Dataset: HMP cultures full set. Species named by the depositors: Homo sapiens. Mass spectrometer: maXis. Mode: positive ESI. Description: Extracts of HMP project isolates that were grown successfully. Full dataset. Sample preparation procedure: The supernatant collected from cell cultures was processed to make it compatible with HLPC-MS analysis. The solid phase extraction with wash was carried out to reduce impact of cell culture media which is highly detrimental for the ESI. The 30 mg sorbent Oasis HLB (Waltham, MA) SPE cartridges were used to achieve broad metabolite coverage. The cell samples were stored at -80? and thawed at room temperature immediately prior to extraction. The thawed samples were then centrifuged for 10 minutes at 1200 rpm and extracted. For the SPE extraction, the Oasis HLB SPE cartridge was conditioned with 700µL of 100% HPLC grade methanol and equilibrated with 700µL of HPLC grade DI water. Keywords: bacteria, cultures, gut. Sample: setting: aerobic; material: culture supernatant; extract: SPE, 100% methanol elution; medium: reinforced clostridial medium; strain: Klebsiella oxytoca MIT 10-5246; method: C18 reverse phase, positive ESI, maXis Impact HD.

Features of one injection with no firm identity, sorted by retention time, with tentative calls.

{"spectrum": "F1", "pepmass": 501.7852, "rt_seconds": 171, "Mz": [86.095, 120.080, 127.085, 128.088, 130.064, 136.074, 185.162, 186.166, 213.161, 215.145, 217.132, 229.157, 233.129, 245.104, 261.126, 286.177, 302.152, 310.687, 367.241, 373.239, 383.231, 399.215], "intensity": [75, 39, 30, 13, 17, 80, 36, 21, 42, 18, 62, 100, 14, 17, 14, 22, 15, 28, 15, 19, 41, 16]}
Small ions: 86.095 C5H12N+. Possible markers: 86.095 (leucine or isoleucine immonium).

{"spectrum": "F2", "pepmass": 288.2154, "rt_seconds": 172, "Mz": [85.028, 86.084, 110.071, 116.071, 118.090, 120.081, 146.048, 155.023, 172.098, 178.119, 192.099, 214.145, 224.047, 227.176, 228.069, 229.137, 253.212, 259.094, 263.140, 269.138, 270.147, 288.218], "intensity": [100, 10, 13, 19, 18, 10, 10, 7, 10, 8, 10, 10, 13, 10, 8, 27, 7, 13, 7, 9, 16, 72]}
Tentative composition C15H30NO4+.

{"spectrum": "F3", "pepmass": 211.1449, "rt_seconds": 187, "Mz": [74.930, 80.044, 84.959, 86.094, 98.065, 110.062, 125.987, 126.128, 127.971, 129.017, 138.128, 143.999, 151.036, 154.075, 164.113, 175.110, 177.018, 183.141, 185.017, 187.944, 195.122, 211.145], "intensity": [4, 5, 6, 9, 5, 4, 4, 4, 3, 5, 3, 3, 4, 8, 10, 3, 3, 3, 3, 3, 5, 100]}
Tentative composition C11H19N2O2+. This scan alone may not settle the call.

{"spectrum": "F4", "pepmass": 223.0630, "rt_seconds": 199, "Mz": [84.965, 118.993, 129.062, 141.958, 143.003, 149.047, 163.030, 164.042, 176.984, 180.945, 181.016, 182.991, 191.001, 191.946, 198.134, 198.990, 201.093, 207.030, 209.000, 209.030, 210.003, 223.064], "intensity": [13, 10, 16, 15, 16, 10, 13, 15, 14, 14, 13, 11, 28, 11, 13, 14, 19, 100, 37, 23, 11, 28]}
Likely siloxane background ion. This scan alone may not settle the call.

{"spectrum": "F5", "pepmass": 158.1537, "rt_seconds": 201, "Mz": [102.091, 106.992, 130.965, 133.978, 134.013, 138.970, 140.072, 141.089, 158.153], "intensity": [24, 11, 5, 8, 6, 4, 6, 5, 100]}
Likely formula C9H19NO ([M+H]+, ion C9H20NO+).

{"spectrum": "F6", "pepmass": 274.2729, "rt_seconds": 203, "Mz": [80.950, 88.076, 102.092, 106.085, 152.946, 167.917, 171.974, 178.992, 196.142, 211.987, 230.002, 233.142, 251.135, 256.161, 256.262, 263.139, 274.273], "intensity": [1, 11, 3, 2, 1, 1, 1, 1, 2, 1, 2, 1, 2, 1, 1, 2, 100], "ann": ["", "C4H10NO+", "C5H12NO+", "C4H12NO2+", "", "", "", "", "", "", "", "", "", "", "C16H34NO+", "", "precursor"]}
Tentatively Lauryldiethanolamine, CCCCCCCCCCCCN(CCO)CCO or a related isomer (C16H35NO2, [M+H]+).
Ranked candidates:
  Lauryldiethanolamine, CCCCCCCCCCCCN(CCO)CCO as [M+H]+ 0.43
  Palmitic acid, CCCCCCCCCCCCCCCC(=O)O as [M+NH4]+ 0.42
  something else 0.15

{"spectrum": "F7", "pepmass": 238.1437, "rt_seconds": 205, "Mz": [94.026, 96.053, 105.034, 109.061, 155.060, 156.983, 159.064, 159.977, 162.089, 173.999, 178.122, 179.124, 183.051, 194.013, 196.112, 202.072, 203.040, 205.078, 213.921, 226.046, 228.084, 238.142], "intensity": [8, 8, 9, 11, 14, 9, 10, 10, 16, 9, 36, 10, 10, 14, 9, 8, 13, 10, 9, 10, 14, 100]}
Tentative composition C13H20NO3+.

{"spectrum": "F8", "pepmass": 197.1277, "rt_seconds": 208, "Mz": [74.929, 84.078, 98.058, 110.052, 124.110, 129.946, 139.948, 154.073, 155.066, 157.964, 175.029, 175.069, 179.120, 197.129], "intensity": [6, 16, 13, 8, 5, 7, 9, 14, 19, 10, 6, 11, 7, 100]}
Ion formula C10H17N2O2+; adduct and structure open. This scan alone may not settle the call.

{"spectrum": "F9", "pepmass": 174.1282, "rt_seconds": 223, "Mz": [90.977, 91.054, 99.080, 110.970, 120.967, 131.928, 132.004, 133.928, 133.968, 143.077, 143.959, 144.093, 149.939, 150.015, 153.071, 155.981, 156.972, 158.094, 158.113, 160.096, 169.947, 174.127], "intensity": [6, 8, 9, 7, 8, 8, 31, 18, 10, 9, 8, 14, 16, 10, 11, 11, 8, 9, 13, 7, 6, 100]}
Ion formula C12H16N+; adduct and structure open. This scan alone may not settle the call. Some main peaks are unassigned, so the spectrum may be mixed.

{"spectrum": "F10", "pepmass": 183.0800, "rt_seconds": 229, "Mz": [74.933, 101.948, 105.033, 106.036, 107.028, 112.113, 112.953, 114.089, 128.985, 136.955, 141.957, 142.959, 151.922, 154.143, 158.994, 159.034, 159.051, 159.969, 159.988, 165.108, 177.959, 183.080], "intensity": [6, 6, 100, 26, 6, 7, 6, 12, 5, 5, 9, 7, 7, 5, 9, 7, 7, 16, 7, 7, 6, 95], "ann": ["", "", "C7H5O+", "", "", "", "", "", "", "", "", "", "", "", "", "", "", "", "", "", "", "precursor"]}
Tentatively Benzophenone, O=C(c1ccccc1)c1ccccc1 (C13H10O, [M+H]+).
Ranked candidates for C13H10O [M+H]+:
  Benzophenone, O=C(c1ccccc1)c1ccccc1 0.57
  Atractylodin, CC=CC#CC#CC=Cc1ccco1 0.09
  1-phenylhepta-3,5-diyn-1-one, CC#CC#CCC(=O)c1ccccc1 0.03
  something else 0.31

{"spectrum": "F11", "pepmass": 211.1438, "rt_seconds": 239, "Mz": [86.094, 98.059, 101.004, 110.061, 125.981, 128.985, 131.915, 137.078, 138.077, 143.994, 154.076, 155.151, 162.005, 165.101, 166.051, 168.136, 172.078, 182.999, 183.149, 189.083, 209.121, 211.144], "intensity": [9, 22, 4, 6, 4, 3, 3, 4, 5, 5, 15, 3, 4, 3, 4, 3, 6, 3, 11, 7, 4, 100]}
Tentatively Cyclo(proline-leucine), CC(C)CC1NC(=O)C2CCCN2C1=O or a related isomer (C11H18N2O2, [M+H]+).

{"spectrum": "F12", "pepmass": 374.3277, "rt_seconds": 249, "Mz": [85.099, 86.095, 97.105, 116.000, 146.116, 211.143, 220.902, 228.187, 235.097, 244.163, 245.008, 255.187, 255.230, 256.233, 284.925, 285.101, 291.155, 302.782, 321.097, 335.037, 359.984, 374.326], "intensity": [4, 4, 6, 5, 5, 5, 4, 4, 3, 4, 5, 4, 87, 25, 4, 5, 6, 5, 5, 4, 4, 100], "ann": ["", "C5H12N+", "", "", "C7H16NO2+", "", "", "", "", "", "", "", "C16H31O2+", "", "", "", "", "", "", "", "", "precursor"]}
Ion formula C21H44NO4+; adduct and structure open. This scan alone may not settle the call.

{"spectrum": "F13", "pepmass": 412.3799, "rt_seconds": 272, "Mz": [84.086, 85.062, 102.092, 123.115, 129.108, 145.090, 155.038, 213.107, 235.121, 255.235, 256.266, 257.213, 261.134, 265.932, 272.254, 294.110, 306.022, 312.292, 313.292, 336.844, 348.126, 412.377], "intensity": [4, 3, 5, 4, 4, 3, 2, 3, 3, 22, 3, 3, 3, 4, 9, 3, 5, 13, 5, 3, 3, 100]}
Tentative composition C25H50NO3+. This scan alone may not settle the call.

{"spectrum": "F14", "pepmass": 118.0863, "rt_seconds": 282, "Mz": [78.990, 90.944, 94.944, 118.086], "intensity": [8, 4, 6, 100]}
Ion formula C5H12NO2+; adduct and structure open.

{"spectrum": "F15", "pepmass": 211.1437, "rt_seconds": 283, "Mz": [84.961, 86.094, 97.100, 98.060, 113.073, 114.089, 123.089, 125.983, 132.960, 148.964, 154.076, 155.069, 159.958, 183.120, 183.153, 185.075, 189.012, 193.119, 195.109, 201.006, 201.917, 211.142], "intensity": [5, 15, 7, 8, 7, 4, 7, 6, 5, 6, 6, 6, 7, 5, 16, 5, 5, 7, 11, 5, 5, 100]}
Likely formula C11H18N2O2 ([M+H]+, ion C11H19N2O2+).

{"spectrum": "F16", "pepmass": 402.3570, "rt_seconds": 284, "Mz": [283.263, 284.265, 285.266, 402.357], "intensity": [100, 20, 3, 91], "ann": ["C18H35O2+", "", "", "precursor"]}
Likely 2-hexadecanoyloxyethyl-bis(2-hydroxyethyl)-methylazanium, CCCCCCCCCCCCCCCC(=O)OCC[N+](C)(CCO)CCO or a close isomer (C23H48NO4, [M]+).
Ranked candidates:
  2-hexadecanoyloxyethyl-bis(2-hydroxyethyl)-methylazanium, CCCCCCCCCCCCCCCC(=O)OCC[N+](C)(CCO)CCO as [M]+ 0.70
  2-[2-[2-(methylamino)ethoxy]ethoxy]ethyl hexadecanoate, CCCCCCCCCCCCCCCC(=O)OCCOCCOCCNC as [M+H]+ 0.03
  something else 0.27

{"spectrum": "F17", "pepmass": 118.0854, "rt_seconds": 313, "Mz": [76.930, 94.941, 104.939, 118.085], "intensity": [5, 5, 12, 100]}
Tentative composition C5H12NO2+. This scan alone may not settle the call.

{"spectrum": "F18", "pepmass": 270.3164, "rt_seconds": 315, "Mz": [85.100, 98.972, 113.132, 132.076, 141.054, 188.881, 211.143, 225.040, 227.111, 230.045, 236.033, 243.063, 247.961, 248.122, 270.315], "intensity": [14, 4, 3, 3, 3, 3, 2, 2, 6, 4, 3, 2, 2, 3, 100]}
Ion formula C18H40N+; adduct and structure open.

{"spectrum": "F19", "pepmass": 430.3895, "rt_seconds": 320, "Mz": [311.296, 312.296, 315.952, 430.389], "intensity": [92, 14, 2, 100], "ann": ["C20H39O2+", "", "", "precursor"]}
Tentatively bis(2-hydroxyethyl)-methyl-(2-octadecanoyloxyethyl)azanium, CCCCCCCCCCCCCCCCCC(=O)OCC[N+](C)(CCO)CCO or a related isomer (C25H52NO4, [M]+).
Ranked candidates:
  bis(2-hydroxyethyl)-methyl-(2-octadecanoyloxyethyl)azanium, CCCCCCCCCCCCCCCCCC(=O)OCC[N+](C)(CCO)CCO as [M]+ 0.62
  2-(2-prop-2-enoxyethoxy)ethyl octadecanoate, C=CCOCCOCCOC(=O)CCCCCCCCCCCCCCCCC as [M+NH4]+ 0.04
  2-[2-[2-(methylamino)ethoxy]ethoxy]ethyl octadecanoate, CCCCCCCCCCCCCCCCCC(=O)OCCOCCOCCNC as [M+H]+ 0.03
  something else 0.31

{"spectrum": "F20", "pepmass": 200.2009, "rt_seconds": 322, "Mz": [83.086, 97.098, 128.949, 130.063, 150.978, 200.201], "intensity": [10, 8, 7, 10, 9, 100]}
Ion formula C12H26NO+; adduct and structure open.

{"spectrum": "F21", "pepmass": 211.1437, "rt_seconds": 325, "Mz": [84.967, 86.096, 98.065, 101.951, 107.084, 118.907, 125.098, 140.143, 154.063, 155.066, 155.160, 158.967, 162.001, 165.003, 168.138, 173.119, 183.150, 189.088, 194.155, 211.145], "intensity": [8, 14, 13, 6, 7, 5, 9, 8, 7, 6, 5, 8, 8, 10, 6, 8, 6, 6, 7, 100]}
Likely formula C11H18N2O2 ([M+H]+, ion C11H19N2O2+).

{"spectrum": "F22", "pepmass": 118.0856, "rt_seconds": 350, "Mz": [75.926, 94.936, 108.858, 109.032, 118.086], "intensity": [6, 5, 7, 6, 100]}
Tentative composition C5H12NO2+.
